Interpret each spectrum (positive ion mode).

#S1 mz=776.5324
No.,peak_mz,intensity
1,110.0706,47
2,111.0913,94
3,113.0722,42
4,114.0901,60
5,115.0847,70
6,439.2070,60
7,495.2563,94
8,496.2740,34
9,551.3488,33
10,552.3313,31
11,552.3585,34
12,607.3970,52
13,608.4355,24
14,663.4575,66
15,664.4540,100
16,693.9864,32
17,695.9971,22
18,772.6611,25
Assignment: Small ions: 111.0913 C6H11N2+, 110.0706 C5H8N3+. RT 593 s.

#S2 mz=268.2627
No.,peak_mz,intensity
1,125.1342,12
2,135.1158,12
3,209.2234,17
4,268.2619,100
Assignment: Best ion formula, uncertain: C17H34NO+. A better scan would help confirm this. RT 569 s.

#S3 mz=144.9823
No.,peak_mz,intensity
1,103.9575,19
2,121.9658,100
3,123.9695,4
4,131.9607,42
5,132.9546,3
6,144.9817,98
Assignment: Reads as inorganic or metal-containing ion. RT 577 s.

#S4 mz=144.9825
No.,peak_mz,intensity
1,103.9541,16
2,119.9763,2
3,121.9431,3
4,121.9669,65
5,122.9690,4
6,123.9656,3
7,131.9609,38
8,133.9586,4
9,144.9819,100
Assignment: Reads as iron adduct ion (FeC3H7NO2+). A better scan would help confirm this. RT 584 s.

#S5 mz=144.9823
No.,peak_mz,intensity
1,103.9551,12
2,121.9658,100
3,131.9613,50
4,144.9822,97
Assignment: Reads as inorganic or metal-containing ion. RT 595 s.

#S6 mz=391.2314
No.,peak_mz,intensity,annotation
1,141.0762,20,C5H9N4O+
2,167.0559,16,
3,167.1750,12,
4,169.0550,18,
5,177.0867,100,C6H13N2O4+
6,178.0853,10,C10H12NO2+
7,207.0963,46,
8,235.2675,14,
9,283.1503,57,
10,284.1501,8,
11,284.1793,14,
12,287.2860,15,
13,304.8738,5,
14,305.2382,11,
15,359.1992,28,
16,372.3034,7,
17,389.2523,21,
18,389.3048,14,
Assignment: Likely Hexa(methoxymethyl)melamine, COCN(COC)c1nc(N(COC)COC)nc(N(COC)COC)n1 or a close isomer (C15H30N6O6, [M+H]+). Likely class: Organonitrogen compounds. RT 570 s.
Ranked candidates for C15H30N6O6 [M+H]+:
  Hexa(methoxymethyl)melamine, COCN(COC)c1nc(N(COC)COC)nc(N(COC)COC)n1 0.45
  something else 0.55

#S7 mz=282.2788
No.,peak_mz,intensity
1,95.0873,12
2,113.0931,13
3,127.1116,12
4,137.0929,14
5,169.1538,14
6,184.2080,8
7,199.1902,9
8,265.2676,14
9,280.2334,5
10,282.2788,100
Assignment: Best ion formula, uncertain: C18H36NO+. RT 566 s.

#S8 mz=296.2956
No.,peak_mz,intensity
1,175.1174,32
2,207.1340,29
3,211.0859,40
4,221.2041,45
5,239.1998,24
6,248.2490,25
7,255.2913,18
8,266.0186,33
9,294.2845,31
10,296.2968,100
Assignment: The ion is C19H38NO+. A better scan would help confirm this. Some main peaks are unassigned, so the spectrum may be mixed. RT 570 s.

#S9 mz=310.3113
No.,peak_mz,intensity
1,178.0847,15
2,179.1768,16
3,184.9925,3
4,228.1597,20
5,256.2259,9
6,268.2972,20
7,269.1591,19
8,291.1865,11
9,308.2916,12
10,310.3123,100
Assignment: Best ion formula, uncertain: C20H40NO+. RT 573 s.

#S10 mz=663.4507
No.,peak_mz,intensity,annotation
1,209.2289,13,
2,307.1143,11,
3,327.0800,40,
4,328.0787,10,
5,383.1395,34,C22H24O4P+
6,385.1469,8,
7,439.2005,27,C26H32O4P+
8,440.2384,15,
9,441.0374,8,
10,495.2658,79,C30H40O4P+
11,496.2591,23,
12,551.3308,44,C34H48O4P+
13,552.3294,14,
14,607.3917,34,C38H56O4P+ loss of C4H8
15,608.1314,10,
16,608.4073,25,
17,647.4244,9,C41H60O4P+ loss of CH4
18,663.4538,100,precursor
Assignment: [M+H]+ of C42H63O4P, probably Tris(2,4-di-tert-butylphenyl)phosphate, CC(C)(C)c1ccc(OP(=O)(Oc2ccc(C(C)(C)C)cc2C(C)(C)C)Oc2ccc(C(C)(C)C)cc2C(C)(C)C)c(C(C)(C)C)c1. Likely class: Organic phosphoric acids and derivatives. RT 587 s.
Ranked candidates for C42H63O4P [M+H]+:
  Tris(2,4-di-tert-butylphenyl)phosphate, CC(C)(C)c1ccc(OP(=O)(Oc2ccc(C(C)(C)C)cc2C(C)(C)C)Oc2ccc(C(C)(C)C)cc2C(C)(C)C)c(C(C)(C)C)c1 0.79
  something else 0.21

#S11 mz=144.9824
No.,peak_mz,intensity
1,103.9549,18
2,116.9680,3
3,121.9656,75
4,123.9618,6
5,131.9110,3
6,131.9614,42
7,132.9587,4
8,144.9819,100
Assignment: Reads as inorganic or metal-containing ion. RT 581 s.

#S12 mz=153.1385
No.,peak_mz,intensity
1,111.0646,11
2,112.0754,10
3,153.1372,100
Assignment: Best ion formula, uncertain: C9H17N2+. A better scan would help confirm this. RT 564 s.

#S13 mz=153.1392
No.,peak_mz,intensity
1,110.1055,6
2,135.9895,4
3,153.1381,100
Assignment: Best ion formula, uncertain: C9H17N2+. A better scan would help confirm this. RT 571 s.

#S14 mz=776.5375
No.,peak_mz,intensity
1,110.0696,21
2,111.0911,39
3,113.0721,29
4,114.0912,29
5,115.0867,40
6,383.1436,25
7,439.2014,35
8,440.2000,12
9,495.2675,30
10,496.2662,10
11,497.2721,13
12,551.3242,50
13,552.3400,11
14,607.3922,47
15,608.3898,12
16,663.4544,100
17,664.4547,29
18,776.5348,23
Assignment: Small ions: 115.0867 C5H11N2O+, 111.0911 C6H11N2+. RT 590 s.

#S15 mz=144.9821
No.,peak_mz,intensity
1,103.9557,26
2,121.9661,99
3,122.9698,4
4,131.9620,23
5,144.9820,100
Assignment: Reads as iron adduct ion (FeC3H7NO2+). A better scan would help confirm this. RT 576 s.

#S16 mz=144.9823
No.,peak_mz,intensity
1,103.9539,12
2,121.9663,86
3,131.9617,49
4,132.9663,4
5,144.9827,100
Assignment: Reads as inorganic or metal-containing ion. RT 582 s.

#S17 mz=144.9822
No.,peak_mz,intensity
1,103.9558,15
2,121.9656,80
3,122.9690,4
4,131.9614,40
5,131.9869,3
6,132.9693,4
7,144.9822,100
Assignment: Reads as inorganic or metal-containing ion. RT 586 s.

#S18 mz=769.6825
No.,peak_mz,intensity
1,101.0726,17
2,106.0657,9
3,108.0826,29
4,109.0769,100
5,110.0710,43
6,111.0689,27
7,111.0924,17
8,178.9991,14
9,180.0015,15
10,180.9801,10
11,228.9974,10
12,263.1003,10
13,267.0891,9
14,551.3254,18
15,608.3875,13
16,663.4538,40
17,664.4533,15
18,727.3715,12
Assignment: Small ions: 111.0924 C6H11N2+, 109.0769 C6H9N2+, 106.0657 C7H8N+. RT 589 s.

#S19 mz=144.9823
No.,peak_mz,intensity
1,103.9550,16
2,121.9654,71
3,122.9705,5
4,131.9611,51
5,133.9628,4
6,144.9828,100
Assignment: Reads as iron adduct ion (FeC3H7NO2+). A better scan would help confirm this. RT 586 s.

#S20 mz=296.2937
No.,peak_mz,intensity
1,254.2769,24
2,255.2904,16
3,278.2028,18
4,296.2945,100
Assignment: Best ion formula, uncertain: C19H38NO+. A better scan would help confirm this. RT 575 s.

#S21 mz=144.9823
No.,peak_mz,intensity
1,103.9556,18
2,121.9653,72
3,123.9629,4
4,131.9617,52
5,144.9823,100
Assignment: Reads as inorganic or metal-containing ion. RT 583 s.

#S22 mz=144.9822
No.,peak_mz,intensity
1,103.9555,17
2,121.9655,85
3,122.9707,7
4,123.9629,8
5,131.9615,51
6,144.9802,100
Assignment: Reads as iron adduct ion (FeC3H7NO2+). A better scan would help confirm this. RT 585 s.

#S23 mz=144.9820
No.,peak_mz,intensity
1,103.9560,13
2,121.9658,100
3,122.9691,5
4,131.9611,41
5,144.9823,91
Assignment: Reads as iron adduct ion (FeC3H7NO2+). A better scan would help confirm this. RT 580 s.

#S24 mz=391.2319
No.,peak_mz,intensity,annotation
1,137.1305,16,
2,167.0511,18,
3,177.0534,21,
4,177.0887,82,C7H9N6+
5,178.0946,19,
6,207.0974,100,
7,225.0593,9,
8,253.1384,11,C9H21N2O6+
9,283.1543,81,C13H21N3O4+•
10,284.1427,11,
11,324.1819,11,
12,348.0305,15,
13,359.2034,13,C14H27N6O5+ loss of CH4O
14,360.2202,11,
15,375.3056,7,
16,375.3207,12,
17,389.2714,31,
18,389.3744,12,
Assignment: [M+H]+ of C15H30N6O6, probably Hexa(methoxymethyl)melamine, COCN(COC)c1nc(N(COC)COC)nc(N(COC)COC)n1. Likely class: Organonitrogen compounds. RT 568 s.
Ranked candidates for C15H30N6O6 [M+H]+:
  Hexa(methoxymethyl)melamine, COCN(COC)c1nc(N(COC)COC)nc(N(COC)COC)n1 0.85
  something else 0.15

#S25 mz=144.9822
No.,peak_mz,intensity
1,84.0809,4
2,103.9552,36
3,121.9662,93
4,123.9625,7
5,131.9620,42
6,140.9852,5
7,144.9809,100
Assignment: Reads as inorganic or metal-containing ion. RT 587 s.

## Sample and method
Organism or sample type: Homo sapiens
Mass spectrometer: maXis
Material: saliva
Dentition stage: Mixed
Extract: methanol-water (4:1)
Method: C18 reverse phase, ESI positive, maXis
Clinical group: severe dental caries
Study: Children Saliva
Accession: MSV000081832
